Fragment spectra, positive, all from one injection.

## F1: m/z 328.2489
strong (>30%): 158.1175 [C8H16NO2+ (loss of C10H18O2)] 176.1279 [C8H18NO3+ (loss of C10H16O)] 328.2487 [precursor]
medium (5-30%): 85.0285 [C4H5O2+] 123.0805 140.1068 [C8H14NO+ (loss of C10H20O3)] 141.0908 [C8H13O2+ (loss of C10H21NO2)] 293.1382 293.1748 311.1490
Tentatively CC(C)CC1NC(=O)CCCCCCCC(C)OC(=O)CC1O or a related isomer (C18H33NO4, [M+H]+). tR 361 s.

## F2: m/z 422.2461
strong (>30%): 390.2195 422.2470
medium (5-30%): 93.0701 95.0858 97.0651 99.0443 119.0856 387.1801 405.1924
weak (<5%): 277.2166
Ranked ion formulas (unconfirmed): C23H37NO4P+ 0.14. Losses from the precursor: CH4O to 390.2195. Small ions: 119.0856 C9H11+, 99.0443 C5H7O2+, 97.0651 C6H9O+, 95.0858 C7H11+, 93.0701 C7H9+. tR 367 s.

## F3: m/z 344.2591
strong (>30%): 344.2584 [precursor]
medium (5-30%): 95.0858 [C7H11+] 99.0444 [C5H7O2+] 109.1014 [C8H13+] 123.0806 150.0914 [C9H12NO+ (loss of C13H22O)] 168.1017 [C9H14NO2+ (loss of C13H20)] 291.1953 309.1693 327.2155
Best ion formula, uncertain: C22H34NO2+. tR 375 s.

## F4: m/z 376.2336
strong (>30%): 95.0858 [C7H11+] 97.0651 [C6H9O+] 99.0443 [C5H7O2+] 101.0600 [C5H9O2+] 111.0807 [C7H11O+] 113.0599 [C6H9O2+] 123.0806
medium (5-30%): 107.0859 [C8H11+] 109.0650 [C7H9O+] 359.1859
Ion C18H34NO7+, likely [M+NH4]+ of C18H30O7; structure open. tR 403 s.

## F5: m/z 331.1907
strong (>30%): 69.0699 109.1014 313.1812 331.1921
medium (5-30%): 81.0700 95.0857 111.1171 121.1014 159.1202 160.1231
Losses from the precursor: H2O to 313.1812. Small ions: 111.1171 C8H15+, 109.1014 C8H13+, 95.0857 C7H11+, 81.0700 C6H9+, 69.0699 C5H9+. tR 443 s.

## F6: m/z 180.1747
strong (>30%): 180.1745 [precursor]
medium (5-30%): 56.9650 81.0700 [C6H9+ (loss of C6H13N)] 93.0702 [C7H9+ (loss of C5H13N)] 95.0857 [C7H11+ (loss of C5H11N)] 97.9916 107.0860 [C8H11+ (loss of C4H11N)] 113.9638 138.0911 163.1483 [C12H19+ (loss of NH3)]
Composition C12H22N+; not identified further. Possibly formed in the source. tR 448 s.

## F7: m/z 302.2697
strong (>30%): 302.2692 [precursor]
medium (5-30%): 57.0701 [C4H9+] 74.0601 [C3H8NO+] 88.0759 [C4H10NO+] 95.0857 [C7H11+] 99.0443 [C5H7O2+] 120.0657 [C4H10NO3+ (loss of C13H26)] 249.1853 256.2634 [C16H34NO+ (loss of CH2O2)] 267.1955
Likely CCCCCCCCCCCCCNC(C(=O)O)C(C)O or a close isomer (C17H35NO3, [M+H]+). tR 455 s.
Ranked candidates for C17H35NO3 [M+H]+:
  CCCCCCCCCCCCCNC(C(=O)O)C(C)O (39%)
  3-hydroxy-2-(tetradecylamino)propanoic acid, CCCCCCCCCCCCCCNC(CO)C(=O)O (3%)
  not listed (58%)

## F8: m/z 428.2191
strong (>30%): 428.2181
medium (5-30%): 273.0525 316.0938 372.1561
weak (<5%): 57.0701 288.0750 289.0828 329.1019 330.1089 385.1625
Ranked ion formulas (unconfirmed): C23H30N3O5+ 0.59; C24H34N3S2+ 0.31. Top candidate: [M+H]+ of C23H29N3O5. Assuming C23H30N3O5+: assigned ions: 372.1561 C19H22N3O5+, 316.0938 C15H14N3O5+, 289.0828 C14H13N2O5+, 57.0701 C4H9+. Losses from the precursor: C4H8 to 372.1561. tR 468 s.

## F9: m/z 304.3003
strong (>30%): 91.0544 [C7H7+] 136.1119 [C9H14N+ (loss of C12H24)] 304.3012 [precursor]
medium (5-30%): 101.0601 159.1168 [C12H15+ (loss of C9H23N)] 167.1429 177.1272 209.1536 212.2373 [C14H30N+ (loss of C7H8)] 255.1593
Best ion formula, uncertain: C21H38N+. tR 469 s.

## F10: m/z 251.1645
strong (>30%): 59.0493 [C3H7O+ (loss of C12H16O2)] 81.0700 [C6H9+ (loss of C9H14O3)] 95.0857 [C7H11+ (loss of C8H12O3)] 98.9844 109.1014 [C8H13+ (loss of C7H10O3)] 121.1012 123.0805 151.0753 [C9H11O2+ (loss of C6H12O)] 191.1428 [C13H19O+ (loss of C2H4O2)] 251.1643 [precursor]
Ion C15H23O3+, likely [M+H]+ of C15H22O3; structure open. tR 470 s.

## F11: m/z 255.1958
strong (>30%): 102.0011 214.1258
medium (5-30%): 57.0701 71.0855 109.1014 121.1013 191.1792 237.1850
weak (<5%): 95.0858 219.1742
Composition C15H27O3+; not identified further. Some main peaks are unassigned, so the spectrum may be mixed. tR 472 s.

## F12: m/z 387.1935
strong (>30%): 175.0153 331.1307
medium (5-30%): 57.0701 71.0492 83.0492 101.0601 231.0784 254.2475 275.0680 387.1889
Best ion formula, uncertain: C21H27N2O5+. tR 482 s.

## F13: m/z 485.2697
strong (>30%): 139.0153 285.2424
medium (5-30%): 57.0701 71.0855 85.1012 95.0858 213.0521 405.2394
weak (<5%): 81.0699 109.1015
Small ions: 95.0858 C7H11+, 85.1012 C6H13+, 71.0855 C5H11+, 57.0701 C4H9+. tR 495 s.

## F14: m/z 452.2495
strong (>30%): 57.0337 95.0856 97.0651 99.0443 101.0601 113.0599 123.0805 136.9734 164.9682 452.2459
Small ions: 113.0599 C6H9O2+, 101.0601 C5H9O2+, 99.0443 C5H7O2+, 97.0651 C6H9O+, 95.0856 C7H11+, 57.0337 C3H5O+. tR 518 s.

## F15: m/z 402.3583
strong (>30%): 283.2631 [C18H35O2+ (loss of C5H13NO2)]
medium (5-30%): 69.0698 [C5H9+] 95.0857 [C7H11+] 97.0651 [C6H9O+] 99.0443 [C5H7O2+] 109.1014 [C8H13+] 113.0599 [C6H9O2+] 121.1012 123.0804 402.3574 [precursor]
Best ion formula, uncertain: C23H48NO4+. tR 520 s.

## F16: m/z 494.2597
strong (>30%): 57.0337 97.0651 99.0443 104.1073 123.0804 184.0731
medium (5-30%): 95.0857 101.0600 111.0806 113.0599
Ranked ion formulas (unconfirmed): C26H40NO6S+ 0.10. Small ions: 113.0599 C6H9O2+, 111.0806 C7H11O+, 104.1073 C5H14NO+, 101.0600 C5H9O2+, 99.0443 C5H7O2+, 97.0651 C6H9O+, 95.0857 C7H11+, 57.0337 C3H5O+. tR 523 s.

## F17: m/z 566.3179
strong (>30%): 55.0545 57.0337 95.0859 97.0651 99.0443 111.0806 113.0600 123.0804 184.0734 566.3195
Small ions: 113.0600 C6H9O2+, 111.0806 C7H11O+, 99.0443 C5H7O2+, 97.0651 C6H9O+, 95.0859 C7H11+, 57.0337 C3H5O+, 55.0545 C4H7+. tR 537 s.

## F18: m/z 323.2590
strong (>30%): 69.0699 [C5H9+] 81.0700 [C6H9+] 95.0858 [C7H11+] 109.1015 [C8H13+] 121.1012 123.0806 123.1171 [C9H15+] 291.1592 305.2112 323.2585 [precursor]
Composition C20H35O3+; not identified further. tR 540 s.

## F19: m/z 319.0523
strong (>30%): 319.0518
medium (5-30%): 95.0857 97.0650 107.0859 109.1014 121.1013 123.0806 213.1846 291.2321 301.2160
Small ions: 109.1014 C8H13+, 107.0859 C8H11+, 97.0650 C6H9O+, 95.0857 C7H11+. tR 559 s.

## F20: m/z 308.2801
strong (>30%): 89.0599 151.0965 [C6H15O4+ (loss of C10H23N)] 291.2531 [C16H35O4+ (loss of NH3)]
medium (5-30%): 57.0701 [C4H9+] 71.0855 [C5H11+] 85.1013 [C6H13+] 98.9845 107.0705 [C4H11O3+] 133.0859
weak (<5%): 99.1170
Tentatively 2-[2-(2-decoxyethoxy)ethoxy]ethanol, CCCCCCCCCCOCCOCCOCCO or a related isomer (C16H34O4, [M+NH4]+). Likely class: Organooxygen compounds. tR 563 s.
Ranked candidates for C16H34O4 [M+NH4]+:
  2-[2-(2-decoxyethoxy)ethoxy]ethanol, CCCCCCCCCCOCCOCCOCCO (55%)
  2-[2-[2-(8-methylnonoxy)ethoxy]ethoxy]ethanol, CC(C)CCCCCCCOCCOCCOCCO (11%)
  not listed (34%)

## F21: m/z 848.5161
strong (>30%): 89.0599 105.0702 [C8H9+] 133.0859
medium (5-30%): 59.0493 [C3H7O+] 87.0440 [C4H7O2+] 117.0912 [C6H13O2+] 131.0855 [C10H11+] 147.0808 [C10H11O+] 177.1123 225.1277 [C16H17O+]
Best ion formula, uncertain: C46H74NO13+. A better scan would help confirm this. tR 566 s.

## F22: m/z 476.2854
strong (>30%): 69.0699 [C5H9+] 95.0857 [C7H11+] 97.0651 [C6H9O+] 99.0444 [C5H7O2+] 101.0599 [C5H9O2+] 109.1013 [C8H13+] 111.0806 [C7H11O+] 113.0600 [C6H9O2+] 115.0756 [C6H11O2+] 123.0805
Best ion formula, uncertain: C23H42NO9+. tR 568 s.

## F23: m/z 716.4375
strong (>30%): 89.0599 105.0702 [C8H9+] 133.0859
medium (5-30%): 87.0444 [C4H7O2+] 121.0651 [C8H9O+] 123.0806 147.0807 [C10H11O+] 177.1120 225.1277 [C16H17O+] 373.2168 [C26H29O2+]
Best ion formula, uncertain: C40H62NO10+. tR 569 s.

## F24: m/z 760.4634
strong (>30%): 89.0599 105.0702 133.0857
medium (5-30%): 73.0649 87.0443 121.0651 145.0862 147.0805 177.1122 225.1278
Small ions: 145.0862 C7H13O3+, 133.0857 C6H13O3+, 121.0651 C8H9O+, 105.0702 C8H9+, 89.0599 C4H9O2+, 87.0443 C4H7O2+, 73.0649 C4H9O+. tR 570 s.

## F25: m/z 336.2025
strong (>30%): 95.0858 [C7H11+] 97.0651 [C6H9O+] 99.0444 [C5H7O2+] 101.0601 [C5H9O2+] 109.0652 [C7H9O+] 115.0756 [C6H11O2+] 123.0806 125.0599 [C7H9O2+] 169.0861 [C9H13O3+ (loss of C6H17NO4)]
medium (5-30%): 111.0445 [C6H7O2+]
Ion C15H30NO7+, likely [M+NH4]+ of C15H26O7; structure open. tR 573 s.

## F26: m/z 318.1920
strong (>30%): 95.0858 [C7H11+] 97.0652 [C6H9O+] 99.0444 [C5H7O2+] 101.0601 [C5H9O2+] 113.0601 [C6H9O2+] 115.0757 [C6H11O2+] 123.0807 157.0860 [C8H13O3+ (loss of C7H15NO3)]
medium (5-30%): 109.0650 [C7H9O+] 109.1016 [C8H13+]
Ion C15H28NO6+, likely [M+NH4]+ of C15H24O6; structure open. tR 574 s.
Ranked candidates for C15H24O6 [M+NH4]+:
  CC=COC1C(C2COC(C)(C)O2)OC2OC(C)(C)OC21 (10%)
  not listed (90%)

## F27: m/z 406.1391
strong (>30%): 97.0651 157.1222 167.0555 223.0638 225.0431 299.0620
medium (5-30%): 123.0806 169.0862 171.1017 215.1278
Small ions: 171.1017 C9H15O3+, 157.1222 C9H17O2+, 97.0651 C6H9O+. tR 578 s.

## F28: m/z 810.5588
strong (>30%): 71.0856 [C5H11+] 87.0442 [C4H7O2+] 89.0599 [C4H9O2+] 133.0860 [C6H13O3+]
medium (5-30%): 57.0701 [C4H9+] 85.1013 [C6H13+] 121.0649 [C8H9O+] 177.1123 [C8H17O4+] 247.2054 [C17H27O+] 291.2320 [C19H31O2+]
Tentatively CCCCCCCCCc1ccc(OCCOCCOCCOCCOCCOCCOCCOCCOCCOCCOCCOCCOCCO)cc1 or a related isomer (C41H76O14, [M+NH4]+). tR 584 s.
Ranked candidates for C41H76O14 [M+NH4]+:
  CCCCCCCCCc1ccc(OCCOCCOCCOCCOCCOCCOCCOCCOCCOCCOCCOCCOCCO)cc1 (23%)
  CCCCCCC(C)(C)c1ccc(OCCOCCOCCOCCOCCOCCOCCOCCOCCOCCOCCOCCOCCO)cc1 (5%)
  CCC(C)CCC(CC)c1ccc(OCCOCCOCCOCCOCCOCCOCCOCCOCCOCCOCCOCCOCCO)cc1 (5%)
  CCCCCC(C)(CC)c1ccc(OCCOCCOCCOCCOCCOCCOCCOCCOCCOCCOCCOCCOCCO)cc1 (3%)
  not listed (64%)

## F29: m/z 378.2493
strong (>30%): 97.0651 [C6H9O+] 99.0444 [C5H7O2+] 129.0183 [C5H5O4+] 185.0808 [C9H13O4+ (loss of C9H23NO3)]
medium (5-30%): 95.0859 [C7H11+] 101.0601 [C5H9O2+] 113.0600 [C6H9O2+] 115.0756 [C6H11O2+] 123.0806 259.1542 [C13H23O5+ (loss of C5H13NO2)]
Best ion formula, uncertain: C18H36NO7+. tR 585 s.

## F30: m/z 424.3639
strong (>30%): 89.0599 133.0859 239.1490 [C10H23O6+ (loss of C12H27N)]
medium (5-30%): 57.0701 [C4H9+] 71.0856 [C5H11+] 85.1014 [C6H13+] 109.1015 [C8H13+] 151.0963 [C6H15O4+] 177.1121 407.3358 [C22H47O6+ (loss of NH3)]
Likely Laureth-5, CCCCCCCCCCCCOCCOCCOCCOCCOCCO or a close isomer (C22H46O6, [M+NH4]+). Likely class: Organooxygen compounds. tR 592 s.
Ranked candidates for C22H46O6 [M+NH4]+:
  Laureth-5, CCCCCCCCCCCCOCCOCCOCCOCCOCCO (47%)
  CCCCCCCCCCC(C)OCCOCCOCCOCCOCCO (17%)
  CCCCCCCCCC(CC)OCCOCCOCCOCCOCCO (9%)
  CCCCCCCC(CCCC)OCCOCCOCCOCCOCCO (4%)
  not listed (23%)

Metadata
Source given for the study: environmental samples
MS platform: Q Exactive
Extract: solid phase extraction (PPL)
Method: positive mode, MS2 DDA, Q Exactive
Material: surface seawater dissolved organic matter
Setting: pier surface seawater
Data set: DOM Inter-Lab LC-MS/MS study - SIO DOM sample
Tags: DOM, LC-MS/MS, Inter-Lab comparison
MassIVE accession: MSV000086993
